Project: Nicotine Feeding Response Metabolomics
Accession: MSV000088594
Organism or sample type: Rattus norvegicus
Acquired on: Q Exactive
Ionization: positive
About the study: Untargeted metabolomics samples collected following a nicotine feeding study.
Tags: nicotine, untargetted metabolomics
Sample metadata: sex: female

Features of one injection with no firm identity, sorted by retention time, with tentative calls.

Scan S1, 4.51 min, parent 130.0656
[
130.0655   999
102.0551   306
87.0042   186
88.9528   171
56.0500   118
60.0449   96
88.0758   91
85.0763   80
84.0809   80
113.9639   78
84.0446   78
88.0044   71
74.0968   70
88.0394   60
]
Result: Ion formula probably C9H8N+. Possibly formed in the source.

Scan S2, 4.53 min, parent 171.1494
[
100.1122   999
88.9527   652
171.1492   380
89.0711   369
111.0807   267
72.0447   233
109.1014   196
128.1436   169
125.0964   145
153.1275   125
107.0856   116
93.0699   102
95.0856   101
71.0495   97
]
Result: Ion C9H19N2O+, likely [M+H]+ of C9H18N2O; structure open.
Peak formulas, by exact mass: 171.1492 C9H19N2O+ (precursor) | 128.1436 C8H18N+ (HNCO lost) | 125.0964 C8H13O+ (CH6N2 lost) | 111.0807 C7H11O+ (C2H8N2 lost) | 109.1014 C8H13+ (CH6N2O lost) | 107.0856 C8H11+ (CH8N2O lost) | 100.1122 C6H14N+ (C3H5NO lost) | 95.0856 C7H11+ (C2H8N2O lost) | 93.0699 C7H9+ (C2H10N2O lost) | 89.0711 C3H9N2O+ (C6H10 lost) | 72.0447 C3H6NO+ (C6H13N lost) | 71.0495 C4H7O+

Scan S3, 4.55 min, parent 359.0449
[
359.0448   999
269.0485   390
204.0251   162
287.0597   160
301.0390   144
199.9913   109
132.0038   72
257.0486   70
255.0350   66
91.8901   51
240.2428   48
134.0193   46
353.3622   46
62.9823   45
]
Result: Candidate ion formulas, none certain: C9H12N4NaO10+ (score 0.43, explains 73%); C15H11N4O5S+ (score 0.38, explains 80%).

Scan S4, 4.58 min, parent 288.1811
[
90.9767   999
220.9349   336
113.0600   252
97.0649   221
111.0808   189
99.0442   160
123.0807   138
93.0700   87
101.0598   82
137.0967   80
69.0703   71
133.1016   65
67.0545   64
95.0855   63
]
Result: Ion formula probably C14H26NO5+. This ion alone may not settle the call. Some main peaks are unassigned, so the spectrum may be mixed.

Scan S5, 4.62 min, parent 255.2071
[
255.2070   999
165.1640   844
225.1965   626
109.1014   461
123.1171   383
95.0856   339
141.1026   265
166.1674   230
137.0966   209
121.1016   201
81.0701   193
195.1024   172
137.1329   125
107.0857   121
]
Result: Ion formula probably C14H27N2O2+.
Peak formulas, by exact mass: 255.2070 C14H27N2O2+ (precursor) | 225.1965 C13H25N2O+ (CH2O lost) | 165.1640 C12H21+ (C2H6N2O2 lost) | 141.1026 C7H13N2O+ | 137.1329 C10H17+ | 137.0966 C9H13O+ | 123.1171 C9H15+ | 121.1016 C9H13+ | 109.1014 C8H13+ | 107.0857 C8H11+ | 95.0856 C7H11+ | 81.0701 C6H9+

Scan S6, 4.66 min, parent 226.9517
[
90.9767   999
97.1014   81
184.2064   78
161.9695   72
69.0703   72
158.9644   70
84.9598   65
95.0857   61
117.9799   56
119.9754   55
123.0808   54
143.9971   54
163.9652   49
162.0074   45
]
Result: Reads as salt cluster ion (C3HO4F3Na3+). A better scan would help confirm this.

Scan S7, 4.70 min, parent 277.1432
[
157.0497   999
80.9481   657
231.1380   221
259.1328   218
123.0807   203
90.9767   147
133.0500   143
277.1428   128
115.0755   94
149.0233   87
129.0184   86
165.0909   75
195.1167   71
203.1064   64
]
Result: Ion C16H21O4+, likely [M+H]+ of C16H20O4; structure open. A better scan would help confirm this.
Peak formulas, by exact mass: 277.1428 C16H21O4+ (precursor) | 259.1328 C16H19O3+ (H2O lost) | 231.1380 C15H19O2+ (CH2O2 lost) | 203.1064 C13H15O2+ (C3H6O2 lost) | 195.1167 C15H15+ (CH6O4 lost) | 165.0909 C10H13O2+ | 157.0497 C7H9O4+ | 149.0233 C8H5O3+ | 133.0500 C5H9O4+ | 129.0184 C5H5O4+ | 123.0807 C8H11O+ | 115.0755 C6H11O2+
Chance of each structure: CC(=CCC1=C(C)C(=O)C(C)=C(C)C1=O)CCC(=O)O as [M+H]+, p=0.09 | CC1=C(C)C(=O)C(CCC2(C)CCC(=O)O2)=C(C)C1=O as [M+H]+, p=0.08 | Tocopheronic acid, CC1=C(C)C(=O)C(CCC(C)(O)CCC(=O)O)=C(C)C1=O as [M+H-H2O]+, p=0.03 | something else, p=0.80

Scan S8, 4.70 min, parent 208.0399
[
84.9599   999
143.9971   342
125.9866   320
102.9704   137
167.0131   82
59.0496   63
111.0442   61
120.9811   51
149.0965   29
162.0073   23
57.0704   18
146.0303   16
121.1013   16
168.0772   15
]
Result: Reads as calcium adduct ion (CaC7H10N3O2+).
